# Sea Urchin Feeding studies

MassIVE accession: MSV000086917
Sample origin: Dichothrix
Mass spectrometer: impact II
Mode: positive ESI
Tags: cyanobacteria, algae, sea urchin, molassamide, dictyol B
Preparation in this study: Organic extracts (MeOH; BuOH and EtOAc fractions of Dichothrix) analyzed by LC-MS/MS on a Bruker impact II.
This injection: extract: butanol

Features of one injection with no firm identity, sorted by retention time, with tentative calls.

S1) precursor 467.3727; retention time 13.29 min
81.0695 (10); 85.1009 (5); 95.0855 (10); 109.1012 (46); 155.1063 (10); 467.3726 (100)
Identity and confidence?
Tentative composition C28H51O5+. Estimated probability 0.76.
Peak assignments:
81.0695 C6H9+
85.1009 C6H13+
95.0855 C7H11+
109.1012 C8H13+
155.1063 C9H15O2+
467.3726 precursor

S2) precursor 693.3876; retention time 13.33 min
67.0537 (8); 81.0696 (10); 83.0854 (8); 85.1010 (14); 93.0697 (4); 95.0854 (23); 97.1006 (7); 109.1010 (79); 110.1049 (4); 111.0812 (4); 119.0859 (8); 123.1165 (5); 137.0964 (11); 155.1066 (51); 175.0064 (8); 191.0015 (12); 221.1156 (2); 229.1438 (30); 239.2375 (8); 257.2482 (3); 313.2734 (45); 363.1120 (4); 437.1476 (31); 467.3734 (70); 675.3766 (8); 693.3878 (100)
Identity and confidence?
Ranked ion formulas (unconfirmed): C34H61O12S+ (98% of fragment height). Top candidate: [M+H]+ of C34H60O12S. If C34H61O12S+: assigned ions: 675.3766 C34H59O11S+, 467.3734 C28H51O5+, 437.1476 C18H29O10S+, 363.1120 C15H23O8S+, 313.2734 C19H37O3+, 239.2375 C16H31O+, 229.1438 C12H21O4+, 191.0015 C6H7O5S+, 175.0064 C6H7O4S+, 155.1066 C9H15O2+, 137.0964 C9H13O+, 123.1165 C9H15+, 119.0859 C9H11+, 109.1010 C8H13+, 97.1006 C7H13+, 95.0854 C7H11+, 93.0697 C7H9+, 85.1010 C6H13+, 83.0854 C6H11+, 81.0696 C6H9+, 67.0537 C5H7+. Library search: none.

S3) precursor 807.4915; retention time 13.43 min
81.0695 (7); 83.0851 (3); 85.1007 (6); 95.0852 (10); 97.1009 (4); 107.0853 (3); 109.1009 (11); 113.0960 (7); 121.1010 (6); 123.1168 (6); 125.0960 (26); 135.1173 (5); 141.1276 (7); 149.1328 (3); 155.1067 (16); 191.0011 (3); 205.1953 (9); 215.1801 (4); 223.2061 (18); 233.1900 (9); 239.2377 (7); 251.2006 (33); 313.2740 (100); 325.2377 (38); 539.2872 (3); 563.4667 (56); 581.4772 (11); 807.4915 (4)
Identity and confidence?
By mass alone: 155.1067 C9H15O2+, 141.1276 C9H17O+, 125.0960 C8H13O+, 123.1168 C9H15+, 121.1010 C9H13+, 113.0960 C7H13O+, 109.1009 C8H13+, 95.0852 C7H11+, 85.1007 C6H13+, 81.0695 C6H9+. Formula: undetermined. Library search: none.

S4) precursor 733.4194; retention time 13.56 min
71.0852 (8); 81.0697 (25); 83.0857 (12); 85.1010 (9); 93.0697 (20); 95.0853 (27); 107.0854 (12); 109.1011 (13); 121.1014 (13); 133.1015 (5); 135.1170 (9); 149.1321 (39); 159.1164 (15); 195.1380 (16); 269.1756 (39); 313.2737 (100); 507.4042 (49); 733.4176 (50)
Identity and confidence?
By mass alone: 159.1164 C12H15+, 149.1321 C11H17+, 135.1170 C10H15+, 133.1015 C10H13+, 121.1014 C9H13+, 109.1011 C8H13+, 107.0854 C8H11+, 95.0853 C7H11+, 93.0697 C7H9+, 85.1010 C6H13+, 83.0857 C6H11+, 81.0697 C6H9+, 71.0852 C5H11+. Formula: undetermined. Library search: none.

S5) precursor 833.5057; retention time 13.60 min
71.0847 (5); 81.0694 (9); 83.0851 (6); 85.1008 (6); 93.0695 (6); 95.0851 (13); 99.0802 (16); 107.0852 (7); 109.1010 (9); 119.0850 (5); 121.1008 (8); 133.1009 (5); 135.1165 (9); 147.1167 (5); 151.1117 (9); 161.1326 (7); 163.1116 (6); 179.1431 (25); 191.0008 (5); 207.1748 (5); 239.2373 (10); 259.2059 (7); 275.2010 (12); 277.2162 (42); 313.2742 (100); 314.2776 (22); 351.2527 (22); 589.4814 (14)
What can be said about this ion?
By mass alone: 163.1116 C11H15O+, 161.1326 C12H17+, 151.1117 C10H15O+, 135.1165 C10H15+, 133.1009 C10H13+, 121.1008 C9H13+, 109.1010 C8H13+, 107.0852 C8H11+, 95.0851 C7H11+, 93.0695 C7H9+, 85.1008 C6H13+, 83.0851 C6H11+, 81.0694 C6H9+. Formula: undetermined. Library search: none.

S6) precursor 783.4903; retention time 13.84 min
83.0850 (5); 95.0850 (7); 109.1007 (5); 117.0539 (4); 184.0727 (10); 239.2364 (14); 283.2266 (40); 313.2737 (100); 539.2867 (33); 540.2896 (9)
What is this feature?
By mass alone: 109.1007 C8H13+, 95.0850 C7H11+, 83.0850 C6H11+. Formula: undetermined. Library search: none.

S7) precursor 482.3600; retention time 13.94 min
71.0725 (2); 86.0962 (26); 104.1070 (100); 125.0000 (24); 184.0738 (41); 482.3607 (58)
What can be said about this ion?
Probably LPC O-16:0, C24H52NO6P, as [M+H]+. Estimated probability 0.84.
Peak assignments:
86.0962 C5H12N+
104.1070 C5H14NO+
125.0000 C2H6O4P+
184.0738 C5H15NO4P+
482.3607 precursor

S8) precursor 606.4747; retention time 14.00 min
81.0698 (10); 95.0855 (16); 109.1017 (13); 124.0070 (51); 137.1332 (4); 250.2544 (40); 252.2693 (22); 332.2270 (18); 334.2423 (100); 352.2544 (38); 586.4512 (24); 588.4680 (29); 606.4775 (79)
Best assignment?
By mass alone: 109.1017 C8H13+, 95.0855 C7H11+, 81.0698 C6H9+. Formula: undetermined. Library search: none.

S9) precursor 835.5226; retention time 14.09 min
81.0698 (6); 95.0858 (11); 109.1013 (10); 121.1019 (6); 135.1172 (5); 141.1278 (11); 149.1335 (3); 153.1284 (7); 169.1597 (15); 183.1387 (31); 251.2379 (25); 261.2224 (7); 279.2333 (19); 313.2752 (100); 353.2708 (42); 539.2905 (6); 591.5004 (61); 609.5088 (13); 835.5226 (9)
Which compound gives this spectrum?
By mass alone: 141.1278 C9H17O+, 135.1172 C10H15+, 109.1013 C8H13+, 95.0858 C7H11+, 81.0698 C6H9+. Formula: undetermined. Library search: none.

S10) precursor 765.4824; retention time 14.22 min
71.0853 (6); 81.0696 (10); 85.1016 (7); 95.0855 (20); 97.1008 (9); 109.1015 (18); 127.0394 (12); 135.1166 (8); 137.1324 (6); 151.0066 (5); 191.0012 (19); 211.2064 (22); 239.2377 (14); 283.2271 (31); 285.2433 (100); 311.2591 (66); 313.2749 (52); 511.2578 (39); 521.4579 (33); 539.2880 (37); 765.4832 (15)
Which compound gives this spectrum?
By mass alone: 137.1324 C10H17+, 135.1166 C10H15+, 127.0394 C6H7O3+, 109.1015 C8H13+, 97.1008 C7H13+, 95.0855 C7H11+, 85.1016 C6H13+, 81.0696 C6H9+, 71.0853 C5H11+. Formula: undetermined. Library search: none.

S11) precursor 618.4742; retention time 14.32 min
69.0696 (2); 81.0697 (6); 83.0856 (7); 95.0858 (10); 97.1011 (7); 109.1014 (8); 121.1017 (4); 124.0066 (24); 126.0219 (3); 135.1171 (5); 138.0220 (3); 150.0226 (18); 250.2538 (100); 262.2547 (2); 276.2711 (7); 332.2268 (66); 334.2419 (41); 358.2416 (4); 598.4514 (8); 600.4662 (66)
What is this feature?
Ion C34H68NO6S+, likely [M+H]+ of C34H67NO6S; structure open.

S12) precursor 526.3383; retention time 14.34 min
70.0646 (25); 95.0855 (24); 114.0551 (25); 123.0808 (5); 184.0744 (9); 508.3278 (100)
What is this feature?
Losses from the precursor: H2O to 508.3278. Ranked ion formulas (unconfirmed): C28H48NO8+ (100% of fragment height); C25H52NO8S+ (100% of fragment height). Top candidate: [M+H]+ of C28H47NO8. If C28H48NO8+: main product ions: 508.3278 C28H46NO7+, 184.0744 C12H10NO+, 123.0808 C8H11O+, 114.0551 C5H8NO2+, 95.0855 C7H11+, 70.0646 C4H8N+. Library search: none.

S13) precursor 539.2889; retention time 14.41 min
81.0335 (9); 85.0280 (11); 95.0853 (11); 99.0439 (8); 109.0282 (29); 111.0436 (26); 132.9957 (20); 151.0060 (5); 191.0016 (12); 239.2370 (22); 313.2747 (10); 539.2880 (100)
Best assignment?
By mass alone: 109.0282 C6H5O2+, 99.0439 C5H7O2+, 95.0853 C7H11+, 85.0280 C4H5O2+, 81.0335 C5H5O+. Ranked ion formulas (unconfirmed): C25H49O8P2+ (100% of fragment height). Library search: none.

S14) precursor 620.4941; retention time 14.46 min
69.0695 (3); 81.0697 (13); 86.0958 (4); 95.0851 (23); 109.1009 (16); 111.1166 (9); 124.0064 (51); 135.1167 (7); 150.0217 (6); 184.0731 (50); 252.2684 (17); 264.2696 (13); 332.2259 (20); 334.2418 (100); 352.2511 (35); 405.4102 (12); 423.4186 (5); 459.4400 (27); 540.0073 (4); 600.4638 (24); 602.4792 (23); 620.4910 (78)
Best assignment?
By mass alone: 135.1167 C10H15+, 111.1166 C8H15+, 109.1009 C8H13+, 95.0851 C7H11+, 81.0697 C6H9+. Ranked ion formulas (unconfirmed): C34H70NO6S+ (94% of fragment height). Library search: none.

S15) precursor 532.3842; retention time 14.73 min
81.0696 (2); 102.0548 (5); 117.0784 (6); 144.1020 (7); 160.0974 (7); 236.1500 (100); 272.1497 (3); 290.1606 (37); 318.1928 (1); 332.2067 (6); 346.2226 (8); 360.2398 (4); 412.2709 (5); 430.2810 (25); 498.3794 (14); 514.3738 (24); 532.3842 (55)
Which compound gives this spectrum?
Losses from the precursor: H2O to 514.3738. By mass alone: 144.1020 C7H14NO2+, 102.0548 C4H8NO2+. Formula: undetermined. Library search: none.

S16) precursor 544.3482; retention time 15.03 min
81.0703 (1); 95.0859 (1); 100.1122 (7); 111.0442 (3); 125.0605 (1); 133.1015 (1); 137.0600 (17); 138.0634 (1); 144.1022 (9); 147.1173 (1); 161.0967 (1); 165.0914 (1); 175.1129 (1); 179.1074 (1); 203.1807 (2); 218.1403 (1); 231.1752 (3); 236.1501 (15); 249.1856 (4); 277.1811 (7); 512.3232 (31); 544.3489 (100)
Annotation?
Losses from the precursor: CH4O to 512.3232. By mass alone: 144.1022 C7H14NO2+, 137.0600 C8H9O2+, 111.0442 C6H7O2+, 100.1122 C6H14N+. Formula: undetermined. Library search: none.

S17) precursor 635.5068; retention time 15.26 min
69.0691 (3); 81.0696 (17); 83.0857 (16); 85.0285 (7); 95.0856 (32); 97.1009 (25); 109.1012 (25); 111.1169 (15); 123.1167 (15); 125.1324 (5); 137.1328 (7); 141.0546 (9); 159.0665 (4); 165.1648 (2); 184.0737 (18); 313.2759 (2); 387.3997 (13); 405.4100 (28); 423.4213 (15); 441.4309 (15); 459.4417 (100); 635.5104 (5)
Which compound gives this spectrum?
Ion C35H71O9+, likely [M+H]+ of C35H70O9; structure open. Estimated probability 0.82.
Peak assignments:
81.0696 C6H9+
83.0857 C6H11+
85.0285 C4H5O2+
95.0856 C7H11+
97.1009 C7H13+
109.1012 C8H13+
111.1169 C8H15+
123.1167 C9H15+
125.1324 C9H17+
137.1328 C10H17+
141.0546 C7H9O3+
441.4309 C28H57O3+
459.4417 C28H59O4+
635.5104 precursor

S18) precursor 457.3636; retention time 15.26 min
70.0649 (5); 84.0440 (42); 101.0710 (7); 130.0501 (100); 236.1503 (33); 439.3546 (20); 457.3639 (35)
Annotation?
Ion C25H49N2O5+, likely [M+H]+ of C25H48N2O5; structure open. Estimated probability 0.75.
Peak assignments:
70.0649 C4H8N+
84.0440 C4H6NO+
101.0710 C4H9N2O+
130.0501 C5H8NO3+
236.1503 C13H20N2O2+•
457.3639 precursor
Possible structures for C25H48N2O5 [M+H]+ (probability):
CCCCCCCCCCCCCCCCCC(O)CC(=O)NC(CCC(N)=O)C(=O)O (in silico) (0.12)
CCCCCCCCCCCCCCCCCCC(O)C(=O)NC(CCC(N)=O)C(=O)O (in silico) (0.03)
not listed (0.85)

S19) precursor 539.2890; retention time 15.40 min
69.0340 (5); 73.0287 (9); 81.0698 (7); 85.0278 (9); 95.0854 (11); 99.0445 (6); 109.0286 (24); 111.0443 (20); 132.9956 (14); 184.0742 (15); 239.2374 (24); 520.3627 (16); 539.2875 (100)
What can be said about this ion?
By mass alone: 111.0443 C6H7O2+, 109.0286 C6H5O2+, 99.0445 C5H7O2+, 95.0854 C7H11+, 85.0278 C4H5O2+, 81.0698 C6H9+, 73.0287 C3H5O2+, 69.0340 C4H5O+. Ranked ion formulas (unconfirmed): C26H43N4O6S+ (91% of fragment height). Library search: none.
